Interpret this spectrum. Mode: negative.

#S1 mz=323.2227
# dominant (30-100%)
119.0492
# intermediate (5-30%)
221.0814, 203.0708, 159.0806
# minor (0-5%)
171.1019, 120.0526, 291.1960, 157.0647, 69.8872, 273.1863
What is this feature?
Tentative composition C19H31O4-. Energy setting: 27.5.

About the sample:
Source given for the study: Morus alba
MS platform: Q Exactive
Title: Reference metabolome of Morus alba, several tissues, redundant spectra removed
